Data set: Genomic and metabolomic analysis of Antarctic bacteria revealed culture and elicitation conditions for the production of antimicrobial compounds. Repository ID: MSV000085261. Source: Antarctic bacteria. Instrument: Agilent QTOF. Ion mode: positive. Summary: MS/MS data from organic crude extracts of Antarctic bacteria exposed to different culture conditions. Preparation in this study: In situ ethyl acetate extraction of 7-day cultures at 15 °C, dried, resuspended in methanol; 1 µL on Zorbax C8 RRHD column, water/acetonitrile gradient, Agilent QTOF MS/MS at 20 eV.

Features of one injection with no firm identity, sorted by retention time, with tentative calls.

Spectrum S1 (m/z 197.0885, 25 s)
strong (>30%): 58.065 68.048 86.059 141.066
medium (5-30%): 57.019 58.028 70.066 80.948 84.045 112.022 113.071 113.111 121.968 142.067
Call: By mass alone: 113.071 C5H9N2O+, 86.059 C4H8NO+, 84.045 C4H6NO+, 70.066 C4H8N+, 58.065 C3H8N+, 58.028 C2H4NO+. Often a marker: 84.045 (glutamate or glutamine fragment); isomers are possible.

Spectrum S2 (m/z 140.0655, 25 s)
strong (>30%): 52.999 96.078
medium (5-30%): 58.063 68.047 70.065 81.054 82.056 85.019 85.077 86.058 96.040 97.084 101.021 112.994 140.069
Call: By mass alone: 86.058 C4H8NO+.

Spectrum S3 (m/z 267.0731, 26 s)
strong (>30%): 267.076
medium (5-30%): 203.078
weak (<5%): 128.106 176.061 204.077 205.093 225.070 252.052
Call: Ion formula probably C10H16N2NaO3S+.
Peak assignments: 267.076 precursor; 225.070 C10H13N2O2S+; 205.093 C9H14N2NaO2+; 203.078 C9H12N2NaO2+; 128.106 C7H14NO+
Ranked candidates for C10H16N2O3S [M+Na]+: Cyclo(L-Pro-OMet), C[S+]([O-])CCC1NC(=O)C2CCCN2C1=O: 0.41; not listed: 0.59

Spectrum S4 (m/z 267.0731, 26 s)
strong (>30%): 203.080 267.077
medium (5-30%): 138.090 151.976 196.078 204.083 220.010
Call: Ion formula probably C10H16N2NaO3S+.
Peak assignments: 267.077 precursor; 203.080 C9H12N2NaO2+; 196.078 C10H14NOS+; 151.976 C4H3NNaO2S+
Ranked candidates for C10H16N2O3S [M+Na]+: Cyclo(L-Pro-OMet), C[S+]([O-])CCC1NC(=O)C2CCCN2C1=O: 0.41; not listed: 0.59

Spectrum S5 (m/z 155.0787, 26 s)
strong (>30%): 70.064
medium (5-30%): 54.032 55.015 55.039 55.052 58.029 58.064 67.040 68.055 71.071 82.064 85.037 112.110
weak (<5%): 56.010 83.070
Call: By mass alone: 70.064 C4H8N+, 58.064 C3H8N+, 58.029 C2H4NO+, 55.052 C4H7+, 54.032 C3H4N+. Often a marker: 70.064 (proline immonium); isomers are possible.

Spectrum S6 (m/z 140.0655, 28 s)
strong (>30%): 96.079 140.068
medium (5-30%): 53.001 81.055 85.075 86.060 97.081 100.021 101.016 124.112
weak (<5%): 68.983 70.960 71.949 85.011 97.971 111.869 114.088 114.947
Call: Unassigned.

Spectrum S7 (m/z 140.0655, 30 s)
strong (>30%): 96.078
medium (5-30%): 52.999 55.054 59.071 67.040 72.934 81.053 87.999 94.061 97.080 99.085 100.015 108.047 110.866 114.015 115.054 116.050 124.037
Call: No confident match or formula.

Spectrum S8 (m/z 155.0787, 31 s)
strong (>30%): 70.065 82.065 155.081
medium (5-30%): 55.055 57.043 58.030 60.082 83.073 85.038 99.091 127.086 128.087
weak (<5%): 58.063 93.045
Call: By mass alone: 99.091 C5H11N2+, 85.038 C3H5N2O+, 70.065 C4H8N+, 60.082 C3H10N+, 58.030 C2H4NO+, 57.043 C2H5N2+, 55.055 C4H7+. Often a marker: 70.065 (proline immonium); isomers are possible.

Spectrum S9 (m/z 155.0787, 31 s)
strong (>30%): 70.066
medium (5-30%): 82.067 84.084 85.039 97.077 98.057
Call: Likely formula C7H10N2O2 ([M+H]+, ion C7H11N2O2+).
Peak assignments: 97.077 C5H9N2+; 85.039 C3H5N2O+; 70.066 C4H8N+
Ranked candidates for C7H10N2O2 [M+H]+: Cyclo-prolylglycine, O=C1NCC(=O)N2CCCC12: 0.16; not listed: 0.84

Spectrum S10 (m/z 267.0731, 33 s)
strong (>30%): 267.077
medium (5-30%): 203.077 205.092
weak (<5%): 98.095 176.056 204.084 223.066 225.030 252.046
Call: By mass alone: 98.095 C6H12N+. Ranked ion formulas (unconfirmed): C8H16N2O6P+ 0.10.

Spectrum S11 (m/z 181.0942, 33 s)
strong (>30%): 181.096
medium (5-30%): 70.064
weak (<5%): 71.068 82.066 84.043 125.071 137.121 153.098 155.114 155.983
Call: By mass alone: 82.066 C5H8N+, 70.064 C4H8N+. Often a marker: 70.064 (proline immonium); isomers are possible.

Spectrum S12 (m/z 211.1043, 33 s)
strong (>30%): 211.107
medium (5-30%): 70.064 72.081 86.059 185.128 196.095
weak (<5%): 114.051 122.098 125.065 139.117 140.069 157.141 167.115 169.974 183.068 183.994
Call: Losses from the precursor: CO2 to 167.115. By mass alone: 86.059 C4H8NO+, 72.081 C4H10N+, 70.064 C4H8N+. Often a marker: 70.064 (proline immonium); isomers are possible.

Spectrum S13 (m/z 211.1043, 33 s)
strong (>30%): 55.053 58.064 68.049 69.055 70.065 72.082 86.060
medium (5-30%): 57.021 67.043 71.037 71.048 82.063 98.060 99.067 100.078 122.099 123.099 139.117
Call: Losses from the precursor: C5H7NO3 to 82.063. By mass alone: 86.060 C4H8NO+, 72.082 C4H10N+, 70.065 C4H8N+, 58.064 C3H8N+, 55.053 C4H7+. Often a marker: 70.065 (proline immonium); isomers are possible.

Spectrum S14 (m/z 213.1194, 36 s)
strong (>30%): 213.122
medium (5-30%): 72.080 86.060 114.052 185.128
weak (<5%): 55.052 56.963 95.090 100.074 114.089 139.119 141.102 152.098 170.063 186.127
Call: Losses from the precursor: C2H2O3 to 139.119. By mass alone: 86.060 C4H8NO+, 72.080 C4H10N+.

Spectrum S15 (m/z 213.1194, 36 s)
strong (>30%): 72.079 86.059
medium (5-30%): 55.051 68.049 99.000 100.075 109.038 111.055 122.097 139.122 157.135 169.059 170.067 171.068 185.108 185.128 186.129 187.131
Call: By mass alone: 122.097 C8H12N+, 86.059 C4H8NO+, 72.079 C4H10N+.

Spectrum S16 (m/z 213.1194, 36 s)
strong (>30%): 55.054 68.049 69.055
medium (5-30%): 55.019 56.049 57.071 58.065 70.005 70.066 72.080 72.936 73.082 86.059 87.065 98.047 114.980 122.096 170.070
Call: By mass alone: 86.059 C4H8NO+, 72.080 C4H10N+, 70.066 C4H8N+, 58.065 C3H8N+, 56.049 C3H6N+, 55.054 C4H7+.

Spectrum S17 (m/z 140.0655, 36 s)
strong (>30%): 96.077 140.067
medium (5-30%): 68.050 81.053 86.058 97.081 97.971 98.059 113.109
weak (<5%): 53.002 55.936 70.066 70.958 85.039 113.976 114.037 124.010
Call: By mass alone: 86.058 C4H8NO+.

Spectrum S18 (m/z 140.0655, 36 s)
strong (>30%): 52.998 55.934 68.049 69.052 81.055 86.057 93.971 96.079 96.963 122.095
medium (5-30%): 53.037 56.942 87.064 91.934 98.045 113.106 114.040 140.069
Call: No confident match or formula.

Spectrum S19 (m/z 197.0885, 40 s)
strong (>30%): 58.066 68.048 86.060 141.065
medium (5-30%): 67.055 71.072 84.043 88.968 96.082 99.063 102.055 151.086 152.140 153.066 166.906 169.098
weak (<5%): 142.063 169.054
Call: By mass alone: 102.055 C4H8NO2+, 86.060 C4H8NO+, 58.066 C3H8N+.

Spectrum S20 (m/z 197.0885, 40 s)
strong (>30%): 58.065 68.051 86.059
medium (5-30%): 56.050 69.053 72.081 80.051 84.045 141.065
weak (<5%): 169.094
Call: By mass alone: 86.059 C4H8NO+, 84.045 C4H6NO+, 80.051 C5H6N+, 72.081 C4H10N+, 68.051 C4H6N+, 58.065 C3H8N+, 56.050 C3H6N+.

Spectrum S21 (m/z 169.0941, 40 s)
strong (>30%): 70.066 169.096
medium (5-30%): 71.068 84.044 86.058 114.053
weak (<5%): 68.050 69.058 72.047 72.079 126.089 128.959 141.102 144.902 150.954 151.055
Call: By mass alone: 70.066 C4H8N+. Often a marker: 70.066 (proline immonium); isomers are possible.

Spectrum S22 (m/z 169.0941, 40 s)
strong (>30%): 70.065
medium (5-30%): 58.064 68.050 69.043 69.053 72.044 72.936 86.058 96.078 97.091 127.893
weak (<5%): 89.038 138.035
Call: By mass alone: 86.058 C4H8NO+, 72.044 C3H6NO+, 70.065 C4H8N+, 69.043 C3H5N2+, 58.064 C3H8N+. Often a marker: 70.065 (proline immonium); isomers are possible.

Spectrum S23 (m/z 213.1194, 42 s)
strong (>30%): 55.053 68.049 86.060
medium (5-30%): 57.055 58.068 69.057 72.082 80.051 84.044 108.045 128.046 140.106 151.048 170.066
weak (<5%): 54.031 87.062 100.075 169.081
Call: By mass alone: 86.060 C4H8NO+, 72.082 C4H10N+, 55.053 C4H7+.

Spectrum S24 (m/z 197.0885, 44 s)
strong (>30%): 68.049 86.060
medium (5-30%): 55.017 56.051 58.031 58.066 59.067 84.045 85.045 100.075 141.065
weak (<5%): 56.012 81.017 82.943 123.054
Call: By mass alone: 86.060 C4H8NO+, 84.045 C4H6NO+, 58.066 C3H8N+, 56.051 C3H6N+, 55.017 C3H3O+.

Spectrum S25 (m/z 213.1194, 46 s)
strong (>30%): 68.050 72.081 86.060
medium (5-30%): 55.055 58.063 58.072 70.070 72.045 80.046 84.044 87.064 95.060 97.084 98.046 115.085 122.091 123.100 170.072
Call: By mass alone: 115.085 C5H11N2O+, 86.060 C4H8NO+, 72.081 C4H10N+, 72.045 C3H6NO+, 55.055 C4H7+.
